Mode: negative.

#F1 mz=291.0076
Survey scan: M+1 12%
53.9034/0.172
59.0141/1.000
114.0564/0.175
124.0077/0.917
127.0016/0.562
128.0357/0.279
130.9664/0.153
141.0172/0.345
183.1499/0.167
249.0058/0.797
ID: No annotation. Elutes at 82 s. CE 40.

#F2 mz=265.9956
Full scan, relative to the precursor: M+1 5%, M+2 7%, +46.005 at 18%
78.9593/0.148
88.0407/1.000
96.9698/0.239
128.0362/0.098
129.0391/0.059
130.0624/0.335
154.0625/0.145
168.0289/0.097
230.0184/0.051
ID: Unknown. Elutes at 80 s. CE 40.

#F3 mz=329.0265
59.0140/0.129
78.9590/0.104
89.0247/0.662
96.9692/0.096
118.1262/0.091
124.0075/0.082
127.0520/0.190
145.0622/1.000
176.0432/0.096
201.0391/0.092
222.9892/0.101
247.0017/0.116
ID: Formula candidates: C11H9N2O10- (57% of fragment height). The spectrum may be mixed. Elutes at 78 s. CE 40.

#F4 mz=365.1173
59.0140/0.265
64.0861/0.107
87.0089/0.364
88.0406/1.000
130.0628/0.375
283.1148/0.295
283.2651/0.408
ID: No annotation. The spectrum may be mixed. Elutes at 81 s. CE 40.

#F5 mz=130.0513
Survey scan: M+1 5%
58.0300/0.974 C2H4NO-
88.0406/1.000 C3H6NO2-
130.0509/0.130 precursor
ID: Likely formula C5H9NO3 ([M-H]-, ion C5H8NO3-). Likely class: Carboxylic acids and derivatives. Confidence 0.88. Elutes at 67 s. CE 40.
Chance of each structure for C5H9NO3 [M-H]-: 0.41 N-Acetyl-beta-alanine, CC(=O)NCCC(=O)O; 0.14 2-(1-hydroxyethenylamino)propanoic acid, C=C(O)NC(C)C(=O)O; 0.10 N-acetylalanine, CC(=O)NC(C)C(=O)O; 0.35 none of these

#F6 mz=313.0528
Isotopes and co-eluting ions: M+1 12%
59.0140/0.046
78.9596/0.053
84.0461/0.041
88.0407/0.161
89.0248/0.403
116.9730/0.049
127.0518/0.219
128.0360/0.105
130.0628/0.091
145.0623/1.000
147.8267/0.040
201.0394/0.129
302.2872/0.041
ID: No annotation. Elutes at 77 s. CE 40.

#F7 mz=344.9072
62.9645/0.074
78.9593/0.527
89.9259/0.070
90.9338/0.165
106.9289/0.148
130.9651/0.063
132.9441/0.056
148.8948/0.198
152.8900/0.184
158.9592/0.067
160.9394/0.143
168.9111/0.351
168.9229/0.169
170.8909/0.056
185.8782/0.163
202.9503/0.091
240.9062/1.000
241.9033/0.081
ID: Likely inorganic or metal-containing ion. Confidence 0.80. Elutes at 69 s. CE 40.

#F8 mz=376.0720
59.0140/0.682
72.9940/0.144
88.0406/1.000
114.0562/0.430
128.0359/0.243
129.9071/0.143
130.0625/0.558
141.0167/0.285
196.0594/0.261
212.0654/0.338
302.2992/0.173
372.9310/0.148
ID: Unknown. The spectrum may be mixed. Elutes at 82 s. CE 40.

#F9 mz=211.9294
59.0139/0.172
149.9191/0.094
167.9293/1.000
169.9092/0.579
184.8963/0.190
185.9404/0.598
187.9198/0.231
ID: Likely inorganic or metal-containing ion. Confidence 0.80. Elutes at 62 s. CE 40.

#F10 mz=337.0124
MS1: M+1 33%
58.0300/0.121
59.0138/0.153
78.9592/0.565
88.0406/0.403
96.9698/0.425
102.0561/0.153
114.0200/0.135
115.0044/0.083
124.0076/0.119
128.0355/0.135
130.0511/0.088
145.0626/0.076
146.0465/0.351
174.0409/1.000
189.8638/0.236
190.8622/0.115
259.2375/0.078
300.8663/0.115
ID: Unassigned. Elutes at 73 s. CE 40.

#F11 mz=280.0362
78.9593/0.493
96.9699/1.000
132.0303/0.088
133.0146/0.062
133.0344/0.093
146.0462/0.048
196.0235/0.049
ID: Formula candidates: C5H16NO8P2- (87% of fragment height). Under C5H16NO8P2-: peaks explained: 146.0462 C5H8NO4-, 133.0146 C4H5O5-, 132.0303 C4H6NO4-, 96.9699 H2O4P-, 78.9593 O3P-. Elutes at 71 s. CE 40.

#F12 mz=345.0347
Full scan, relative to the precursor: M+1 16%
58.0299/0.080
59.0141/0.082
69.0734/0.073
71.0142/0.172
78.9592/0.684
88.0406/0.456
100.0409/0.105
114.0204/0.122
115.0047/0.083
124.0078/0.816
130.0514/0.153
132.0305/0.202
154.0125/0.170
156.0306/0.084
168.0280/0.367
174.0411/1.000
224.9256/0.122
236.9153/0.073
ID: No confident match or formula. Elutes at 72 s. CE 40.

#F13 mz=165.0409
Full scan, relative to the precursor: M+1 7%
59.0140/0.119 C2H3O2- acetate or sugar cross-ring ion
72.9934/0.085 C2HO3-
75.0090/1.000 C2H3O3-
78.9592/0.105
87.0088/0.057 C3H3O3-
96.9700/0.199
121.0297/0.073
129.0195/0.122 C5H5O4-
147.0305/0.091 C5H7O5-
165.0408/0.528 precursor
ID: Likely Xylonic acid, O=C(O)C(O)C(O)C(O)CO (C5H10O6, [M-H]-). Likely class: Organooxygen compounds. Confidence 0.77. Elutes at 73 s. CE 40.
Chance of each structure for C5H10O6 [M-H]-: 0.77 Xylonic acid, O=C(O)C(O)C(O)C(O)CO; 0.23 none of these

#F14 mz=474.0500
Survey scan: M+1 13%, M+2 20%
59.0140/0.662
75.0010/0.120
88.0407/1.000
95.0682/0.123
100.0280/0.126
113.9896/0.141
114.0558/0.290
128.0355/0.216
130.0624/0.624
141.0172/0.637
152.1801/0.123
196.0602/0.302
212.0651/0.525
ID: Unknown. Elutes at 82 s. CE 40.

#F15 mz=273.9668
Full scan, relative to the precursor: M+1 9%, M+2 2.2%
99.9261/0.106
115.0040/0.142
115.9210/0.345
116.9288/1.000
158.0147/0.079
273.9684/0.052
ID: Likely inorganic or metal-containing ion. Confidence 0.80. Elutes at 68 s. CE 40.

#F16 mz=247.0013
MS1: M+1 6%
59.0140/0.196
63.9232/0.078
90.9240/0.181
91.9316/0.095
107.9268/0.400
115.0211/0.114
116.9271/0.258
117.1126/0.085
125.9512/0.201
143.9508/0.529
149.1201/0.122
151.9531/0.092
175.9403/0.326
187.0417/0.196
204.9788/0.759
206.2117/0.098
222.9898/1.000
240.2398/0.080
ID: Likely inorganic or metal-containing ion. Confidence 0.80. Elutes at 81 s. CE 40.

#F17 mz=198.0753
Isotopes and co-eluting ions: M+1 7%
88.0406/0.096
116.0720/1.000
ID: Unknown. Elutes at 83 s. CE 40.

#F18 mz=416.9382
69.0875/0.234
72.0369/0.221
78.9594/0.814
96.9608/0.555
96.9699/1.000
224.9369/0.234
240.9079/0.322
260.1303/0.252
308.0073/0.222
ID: Likely inorganic or metal-containing ion. Confidence 0.65. The spectrum may be mixed. Elutes at 69 s. CE 40.

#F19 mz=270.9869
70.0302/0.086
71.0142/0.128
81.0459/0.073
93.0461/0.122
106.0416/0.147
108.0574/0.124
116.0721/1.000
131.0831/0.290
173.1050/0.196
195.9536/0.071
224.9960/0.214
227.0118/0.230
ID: Not annotated. The spectrum may be mixed. Elutes at 84 s. CE 40.

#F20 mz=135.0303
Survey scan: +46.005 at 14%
75.0089/1.000 C2H3O3-
93.0342/0.239
135.0300/0.367 precursor
ID: Composition C4H7O5-; not identified further. A better scan would help confirm this. Confidence 0.98. Elutes at 79 s. CE 40.

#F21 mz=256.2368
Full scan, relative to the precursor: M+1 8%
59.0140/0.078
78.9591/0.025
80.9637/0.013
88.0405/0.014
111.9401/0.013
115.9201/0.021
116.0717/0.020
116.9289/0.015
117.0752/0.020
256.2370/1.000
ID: Composition C16H31O2-; not identified further. The selected precursor is its M+1 isotope peak. Elutes at 85 s. CE 40.

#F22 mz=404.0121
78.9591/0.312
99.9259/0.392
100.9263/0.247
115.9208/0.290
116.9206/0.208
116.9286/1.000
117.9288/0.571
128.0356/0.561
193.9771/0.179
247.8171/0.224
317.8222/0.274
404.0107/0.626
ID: Likely inorganic or metal-containing ion. Confidence 0.65. Elutes at 68 s. CE 40.

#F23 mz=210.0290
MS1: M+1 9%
78.9592/1.000 O3P- metaphosphate
96.9699/0.070 H2O4P- dihydrogen phosphate
ID: Likely Phosphocreatine, CN(CC(=O)O)C(=N)NP(=O)(O)O (C4H10N3O5P, [M-H]-). Likely class: Carboxylic acids and derivatives. Confidence 0.86. Elutes at 70 s. CE 40.
Chance of each structure for C4H10N3O5P [M-H]-: 0.86 Phosphocreatine, CN(CC(=O)O)C(=N)NP(=O)(O)O; 0.14 none of these

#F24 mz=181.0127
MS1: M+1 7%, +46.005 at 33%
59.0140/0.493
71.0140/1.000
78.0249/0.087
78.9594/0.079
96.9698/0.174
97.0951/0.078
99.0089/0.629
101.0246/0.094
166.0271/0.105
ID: Unknown. Elutes at 84 s. CE 40.

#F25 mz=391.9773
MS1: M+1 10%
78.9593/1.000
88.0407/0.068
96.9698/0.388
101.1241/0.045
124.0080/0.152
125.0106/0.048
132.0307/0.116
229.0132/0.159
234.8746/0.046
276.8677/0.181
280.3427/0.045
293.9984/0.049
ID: Likely inorganic or metal-containing ion. Confidence 0.80. Elutes at 71 s. CE 40.

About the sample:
Mass spectrometer: Thermo Q Exactive HF hybrid Orbitrap
Study design: Metabolomics of the anterior cingulate cortex of two autism mouse models (Shank3b knockout and FMR1 knockout) compared with their wild-type controls. The design has four mice per genotype plus pooled QC runs.
Preparation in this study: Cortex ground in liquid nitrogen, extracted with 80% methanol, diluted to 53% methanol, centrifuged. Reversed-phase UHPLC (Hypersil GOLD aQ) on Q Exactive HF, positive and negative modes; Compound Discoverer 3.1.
Run type: pooled QC
Sample: material: Brain cortex; chromatography: Reversed phase; Thermo Hypersil GOLD aQ (100 x 2.1mm,1.9um)
Title: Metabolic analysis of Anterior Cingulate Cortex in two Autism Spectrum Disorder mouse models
